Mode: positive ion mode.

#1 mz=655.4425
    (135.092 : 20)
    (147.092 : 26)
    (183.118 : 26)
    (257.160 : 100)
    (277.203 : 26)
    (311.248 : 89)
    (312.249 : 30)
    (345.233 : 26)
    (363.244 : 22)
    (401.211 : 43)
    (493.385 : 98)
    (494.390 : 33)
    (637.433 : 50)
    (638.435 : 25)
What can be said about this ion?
Small ions: 147.092 C9H11N2+, 135.092 C8H11N2+. It comes off at 4.4 min.

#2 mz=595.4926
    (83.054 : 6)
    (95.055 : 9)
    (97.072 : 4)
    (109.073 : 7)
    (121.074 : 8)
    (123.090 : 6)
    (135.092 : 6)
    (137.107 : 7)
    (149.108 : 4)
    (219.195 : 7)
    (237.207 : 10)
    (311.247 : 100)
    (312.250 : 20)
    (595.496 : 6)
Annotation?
Small ions: 137.107 C8H13N2+, 135.092 C8H11N2+. It comes off at 6.7 min.

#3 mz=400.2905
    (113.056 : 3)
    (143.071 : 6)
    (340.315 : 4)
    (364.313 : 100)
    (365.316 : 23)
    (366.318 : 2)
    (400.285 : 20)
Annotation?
Neutral losses: HCl to 364.313. Small ions: 143.071 C7H11O3+. It comes off at 5.1 min.

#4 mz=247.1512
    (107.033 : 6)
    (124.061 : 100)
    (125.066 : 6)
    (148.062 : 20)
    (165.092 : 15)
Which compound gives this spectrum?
Not annotated. It comes off at 5.1 min.

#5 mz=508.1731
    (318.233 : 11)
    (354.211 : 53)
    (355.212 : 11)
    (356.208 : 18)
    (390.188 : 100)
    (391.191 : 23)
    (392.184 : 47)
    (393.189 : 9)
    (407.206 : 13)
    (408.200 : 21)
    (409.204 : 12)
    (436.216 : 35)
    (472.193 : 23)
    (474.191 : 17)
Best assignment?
Ranked ion formulas (unconfirmed): C21H31N3NaO8S+ (66% of fragment height). It comes off at 3.7 min.

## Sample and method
Species: Lyngbya sp.
MS platform: impact HD
Study design: Crude extracts of field-collected -cultured Moorena bouillonii and related Lyngbya cyanobacteria from many tropical sites were profiled by LC-MS/MS for molecular networking. Samples include QC and analysis blanks; sites include shrimp-associated and non-associated collections.
Sample metadata: material: cyanobacterial biomass; extract: dichloromethane-methanol (2:1); setting: Panama
Project: Moorena bouillonii extracts
Keywords: Cyanobacterium, Moorena bouillonii
